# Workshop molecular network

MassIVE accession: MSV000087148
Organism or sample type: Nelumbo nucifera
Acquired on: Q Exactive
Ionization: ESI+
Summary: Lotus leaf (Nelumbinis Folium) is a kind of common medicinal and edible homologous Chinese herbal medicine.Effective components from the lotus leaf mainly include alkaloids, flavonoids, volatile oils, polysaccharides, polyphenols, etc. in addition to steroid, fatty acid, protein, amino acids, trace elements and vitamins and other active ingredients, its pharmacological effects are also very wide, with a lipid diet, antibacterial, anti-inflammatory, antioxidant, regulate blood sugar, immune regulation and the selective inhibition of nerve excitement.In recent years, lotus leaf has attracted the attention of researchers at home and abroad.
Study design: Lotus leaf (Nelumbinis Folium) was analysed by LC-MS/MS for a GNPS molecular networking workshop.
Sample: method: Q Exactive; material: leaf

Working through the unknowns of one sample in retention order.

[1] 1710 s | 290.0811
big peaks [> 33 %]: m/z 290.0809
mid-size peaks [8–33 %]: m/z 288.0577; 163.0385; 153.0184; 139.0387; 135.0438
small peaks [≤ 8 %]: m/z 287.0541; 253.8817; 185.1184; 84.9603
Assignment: Fragments with one fitting formula: 139.0387 C7H7O3+.

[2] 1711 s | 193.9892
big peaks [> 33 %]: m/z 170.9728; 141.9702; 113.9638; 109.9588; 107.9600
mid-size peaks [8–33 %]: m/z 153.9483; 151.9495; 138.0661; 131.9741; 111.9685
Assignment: Likely inorganic or metal-containing ion. Confidence 0.80.

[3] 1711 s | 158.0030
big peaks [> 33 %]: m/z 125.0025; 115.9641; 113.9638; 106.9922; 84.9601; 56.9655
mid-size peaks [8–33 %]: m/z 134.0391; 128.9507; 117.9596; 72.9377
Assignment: Likely inorganic or metal-containing ion. Confidence 0.80.

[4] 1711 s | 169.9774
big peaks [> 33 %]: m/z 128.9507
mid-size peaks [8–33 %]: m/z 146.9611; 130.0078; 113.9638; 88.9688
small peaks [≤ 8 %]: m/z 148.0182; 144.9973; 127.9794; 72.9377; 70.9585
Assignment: Likely inorganic or metal-containing ion. Confidence 0.80.

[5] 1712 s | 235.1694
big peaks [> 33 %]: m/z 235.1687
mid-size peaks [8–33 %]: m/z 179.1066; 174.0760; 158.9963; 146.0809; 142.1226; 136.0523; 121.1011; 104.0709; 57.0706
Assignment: Composition C15H23O2+; not identified further.

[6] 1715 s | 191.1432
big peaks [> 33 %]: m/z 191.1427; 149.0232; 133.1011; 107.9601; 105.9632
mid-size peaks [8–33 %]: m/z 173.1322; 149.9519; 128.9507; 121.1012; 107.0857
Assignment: Ion formula probably C13H19O+.

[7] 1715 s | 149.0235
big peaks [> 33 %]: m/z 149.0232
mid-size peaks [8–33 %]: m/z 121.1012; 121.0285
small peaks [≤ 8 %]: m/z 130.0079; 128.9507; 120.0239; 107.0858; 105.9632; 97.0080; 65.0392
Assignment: Composition C8H5O3+; not identified further.

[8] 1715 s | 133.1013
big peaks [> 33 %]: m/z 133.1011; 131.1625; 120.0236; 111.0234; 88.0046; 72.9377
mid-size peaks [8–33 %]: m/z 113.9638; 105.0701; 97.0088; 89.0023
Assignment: Ion formula probably C10H13+. Possibly formed in the source. Much of the strong signal is not assigned to this ion.

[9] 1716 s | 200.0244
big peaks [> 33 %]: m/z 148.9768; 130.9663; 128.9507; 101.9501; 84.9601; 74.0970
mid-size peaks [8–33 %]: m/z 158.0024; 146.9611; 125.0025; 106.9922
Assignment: Likely inorganic or metal-containing ion. Confidence 0.80.

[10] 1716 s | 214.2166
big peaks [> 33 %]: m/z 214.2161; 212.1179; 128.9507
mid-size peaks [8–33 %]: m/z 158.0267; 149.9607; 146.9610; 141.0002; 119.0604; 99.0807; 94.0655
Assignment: Ion formula probably C13H28NO+.

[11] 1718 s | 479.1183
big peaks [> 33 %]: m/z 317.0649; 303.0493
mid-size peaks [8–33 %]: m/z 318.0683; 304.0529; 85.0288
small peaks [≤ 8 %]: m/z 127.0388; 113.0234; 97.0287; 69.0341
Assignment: Composition C22H23O12+; not identified further.

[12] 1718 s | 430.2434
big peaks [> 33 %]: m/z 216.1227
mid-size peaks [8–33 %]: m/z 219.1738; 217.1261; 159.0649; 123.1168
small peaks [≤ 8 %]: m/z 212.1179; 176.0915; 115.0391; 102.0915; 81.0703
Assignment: [M+H]+ of C21H35NO8, probably COC(=O)CCC(=O)OCCN1C(C)(C)CC(OC(=O)CCC(=O)OC)CC1(C)C. Likely class: Carboxylic acids and derivatives. Confidence 0.77.
Peak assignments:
- 219.1738 C15H23O+
- 216.1227 C10H18NO4+
- 176.0915 C7H14NO4+
- 159.0649 C7H11O4+ from *CCOC(=O)CCC(=O)OC
- 123.1168 C9H15+
- 115.0391 C5H7O3+ from *C(=O)CCC(=O)OC
- 81.0703 C6H9+
Ranked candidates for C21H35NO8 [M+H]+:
- COC(=O)CCC(=O)OCCN1C(C)(C)CC(OC(=O)CCC(=O)OC)CC1(C)C, p=77%
- not listed, p=23%

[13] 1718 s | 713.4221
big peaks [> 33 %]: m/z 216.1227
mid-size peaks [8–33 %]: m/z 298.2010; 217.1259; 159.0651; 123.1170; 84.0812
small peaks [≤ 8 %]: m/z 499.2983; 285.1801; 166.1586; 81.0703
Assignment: Ion formula probably C36H61N2O12+. Confidence 0.67.
Peak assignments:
- 298.2010 C16H28NO4+
- 216.1227 C10H18NO4+
- 166.1586 C11H20N+
- 159.0651 C7H11O4+
- 123.1170 C9H15+
- 84.0812 C5H10N+
- 81.0703 C6H9+

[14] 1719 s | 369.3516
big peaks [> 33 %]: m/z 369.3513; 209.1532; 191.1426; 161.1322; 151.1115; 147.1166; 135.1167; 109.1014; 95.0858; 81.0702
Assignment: Tentatively 5-beta-cholestan-3-beta,6-beta-diol, CC(C)CCCC(C)C1CCC2C3CC(O)C4CC(O)CCC4(C)C3CCC12C or a related isomer (C27H48O2, [M+H-2H2O]+). Likely class: Steroids and steroid derivatives. Confidence 0.65.
Peak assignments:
- 369.3513 C27H45+ precursor
- 161.1322 C12H17+
- 147.1166 C11H15+
- 135.1167 C10H15+
- 109.1014 C8H13+
- 95.0858 C7H11+
- 81.0702 C6H9+

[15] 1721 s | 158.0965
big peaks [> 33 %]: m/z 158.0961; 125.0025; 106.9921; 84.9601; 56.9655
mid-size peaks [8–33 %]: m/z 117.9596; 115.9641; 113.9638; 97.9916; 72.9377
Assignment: No confident match or formula.

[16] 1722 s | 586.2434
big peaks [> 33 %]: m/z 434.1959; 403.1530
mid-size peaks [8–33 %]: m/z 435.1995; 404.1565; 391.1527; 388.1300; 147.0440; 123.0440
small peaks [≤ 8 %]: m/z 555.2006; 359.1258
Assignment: Ion C34H36NO8+, likely [M+H]+ of C34H35NO8; structure open.

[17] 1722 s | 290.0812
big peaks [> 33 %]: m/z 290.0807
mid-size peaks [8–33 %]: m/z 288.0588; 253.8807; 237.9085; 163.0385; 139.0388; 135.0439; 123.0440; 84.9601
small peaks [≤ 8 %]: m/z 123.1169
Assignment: Fragments with one fitting formula: 139.0388 C7H7O3+, 123.0440 C7H7O2+.

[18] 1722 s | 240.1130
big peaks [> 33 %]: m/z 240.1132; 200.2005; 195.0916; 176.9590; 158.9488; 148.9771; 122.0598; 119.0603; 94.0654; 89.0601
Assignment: Ion C14H14N3O+, likely [M+H]+ of C14H13N3O; structure open.

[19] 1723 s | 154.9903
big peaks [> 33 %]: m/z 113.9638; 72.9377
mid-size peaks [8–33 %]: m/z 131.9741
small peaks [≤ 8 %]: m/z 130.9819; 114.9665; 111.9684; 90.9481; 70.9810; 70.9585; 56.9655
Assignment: Likely inorganic or metal-containing ion. Confidence 0.80.

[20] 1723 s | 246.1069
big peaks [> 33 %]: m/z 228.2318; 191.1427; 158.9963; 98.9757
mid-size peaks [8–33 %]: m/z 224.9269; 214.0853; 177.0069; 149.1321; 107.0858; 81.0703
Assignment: Fragments with one fitting formula: 107.0858 C8H11+, 81.0703 C6H9+.

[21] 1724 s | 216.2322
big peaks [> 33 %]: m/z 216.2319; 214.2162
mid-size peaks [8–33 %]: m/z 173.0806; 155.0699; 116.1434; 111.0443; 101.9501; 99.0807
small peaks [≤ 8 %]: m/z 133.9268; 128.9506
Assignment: Ion C13H30NO+, likely [M+H]+ of C13H29NO; structure open.

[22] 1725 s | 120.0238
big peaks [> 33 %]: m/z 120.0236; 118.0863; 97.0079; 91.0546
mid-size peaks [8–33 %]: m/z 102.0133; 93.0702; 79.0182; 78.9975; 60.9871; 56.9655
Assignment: Losses from the precursor: H2O to 102.0133.

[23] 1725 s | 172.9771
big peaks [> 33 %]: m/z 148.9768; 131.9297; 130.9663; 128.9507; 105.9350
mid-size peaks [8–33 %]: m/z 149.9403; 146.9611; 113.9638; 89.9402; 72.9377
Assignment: Likely inorganic or metal-containing ion. Confidence 0.80.

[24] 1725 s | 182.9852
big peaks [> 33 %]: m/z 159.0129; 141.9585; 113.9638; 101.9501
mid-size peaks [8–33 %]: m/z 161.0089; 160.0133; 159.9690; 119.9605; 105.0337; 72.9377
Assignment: Likely inorganic or metal-containing ion. Confidence 0.80.

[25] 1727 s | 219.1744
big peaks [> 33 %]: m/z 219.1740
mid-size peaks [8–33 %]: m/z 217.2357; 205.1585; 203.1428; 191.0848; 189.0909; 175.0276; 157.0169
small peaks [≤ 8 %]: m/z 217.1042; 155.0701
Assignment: Ion C15H23O+, likely [M+H]+ of C15H22O; structure open.

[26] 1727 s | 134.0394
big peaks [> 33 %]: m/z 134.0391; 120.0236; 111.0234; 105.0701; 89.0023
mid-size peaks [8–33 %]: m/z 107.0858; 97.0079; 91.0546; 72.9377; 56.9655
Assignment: Not annotated.

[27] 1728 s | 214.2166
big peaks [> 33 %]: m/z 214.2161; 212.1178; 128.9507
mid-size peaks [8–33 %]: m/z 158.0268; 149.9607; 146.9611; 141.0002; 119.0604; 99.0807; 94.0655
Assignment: Ion formula probably C13H28NO+. Much of the strong signal is not assigned to this ion.

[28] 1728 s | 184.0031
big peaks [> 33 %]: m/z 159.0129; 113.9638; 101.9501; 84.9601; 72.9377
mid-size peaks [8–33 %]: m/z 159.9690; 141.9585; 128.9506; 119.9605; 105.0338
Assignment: Likely inorganic or metal-containing ion. Confidence 0.80.

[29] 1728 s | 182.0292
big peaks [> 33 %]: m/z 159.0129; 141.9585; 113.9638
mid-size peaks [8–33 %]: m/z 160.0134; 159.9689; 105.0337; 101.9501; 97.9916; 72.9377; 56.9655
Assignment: Likely inorganic or metal-containing ion. Confidence 0.80.

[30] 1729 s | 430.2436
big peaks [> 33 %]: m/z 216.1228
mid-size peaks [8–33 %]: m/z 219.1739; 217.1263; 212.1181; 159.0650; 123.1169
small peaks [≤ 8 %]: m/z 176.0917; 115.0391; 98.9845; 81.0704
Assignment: [M+H]+ of C21H35NO8, probably COC(=O)CCC(=O)OCCN1C(C)(C)CC(OC(=O)CCC(=O)OC)CC1(C)C. Likely class: Carboxylic acids and derivatives. Confidence 0.76.
Peak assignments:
- 219.1739 C15H23O+
- 216.1228 C10H18NO4+
- 176.0917 C7H14NO4+
- 159.0650 C7H11O4+ from *CCOC(=O)CCC(=O)OC
- 123.1169 C9H15+
- 115.0391 C5H7O3+ from *C(=O)CCC(=O)OC
- 81.0704 C6H9+
Ranked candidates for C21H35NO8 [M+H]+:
- COC(=O)CCC(=O)OCCN1C(C)(C)CC(OC(=O)CCC(=O)OC)CC1(C)C, p=76%
- not listed, p=24%
